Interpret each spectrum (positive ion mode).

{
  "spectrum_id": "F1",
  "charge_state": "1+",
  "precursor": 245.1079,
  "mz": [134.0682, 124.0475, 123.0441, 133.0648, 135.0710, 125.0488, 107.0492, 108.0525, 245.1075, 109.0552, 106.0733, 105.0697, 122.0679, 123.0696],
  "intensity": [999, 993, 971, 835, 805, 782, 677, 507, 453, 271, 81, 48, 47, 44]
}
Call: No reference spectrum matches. No confident formula. RT 7.9 min.

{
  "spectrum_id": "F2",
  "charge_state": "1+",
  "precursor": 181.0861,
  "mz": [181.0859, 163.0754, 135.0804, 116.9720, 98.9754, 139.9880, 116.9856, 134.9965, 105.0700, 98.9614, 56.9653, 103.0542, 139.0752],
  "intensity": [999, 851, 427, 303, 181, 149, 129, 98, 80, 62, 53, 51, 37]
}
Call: [M+H]+ of C10H12O3; best candidate, uncertain: 1-acetyl-2,4-dimethoxybenzene, COc1ccc(C(C)=O)c(OC)c1. Likely class: Organooxygen compounds. Confidence 0.62. RT 7.4 min.
Annotated peaks: 103.0542 C8H7+ loss of C2H6O3 | 105.0700 C8H9+ loss of C2H4O3 | 135.0804 C9H11O+ loss of CH2O2 | 139.0752 C8H11O2+ loss of C2H2O | 163.0754 C10H11O2+ loss of H2O | 181.0859 C10H13O3+ precursor
Candidates for C10H12O3 [M+H]+, with the chance of each: 1-acetyl-2,4-dimethoxybenzene, COc1ccc(C(C)=O)c(OC)c1, p=62% | 2',6'-Dimethoxyacetophenone, COc1cccc(OC)c1C(C)=O, p=9% | COc1cc(C)c(C(C)=O)c(O)c1, p=7% | 1-(2-hydroxy-6-methoxy-4-methylphenyl)ethan-1-one, COc1cc(C)cc(O)c1C(C)=O, p=3% | other, p=19%

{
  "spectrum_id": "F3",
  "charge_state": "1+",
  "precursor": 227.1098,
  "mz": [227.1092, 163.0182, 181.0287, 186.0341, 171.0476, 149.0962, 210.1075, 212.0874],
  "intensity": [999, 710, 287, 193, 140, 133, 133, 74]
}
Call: Tentative composition C12H19O2S+. The call may need more than this one scan. RT 7.4 min.

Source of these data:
Species: Akkermansia muciniphila
Mass spectrometer: Q Exactive
Sample metadata: medium: PBS 1x enriched with chemical compounds; method: reverse phase C18, positive mode, Q Exactive; material: bacterial culture; time: 120 h; extract: methanol-water 1:1; setting: anaerobic
Data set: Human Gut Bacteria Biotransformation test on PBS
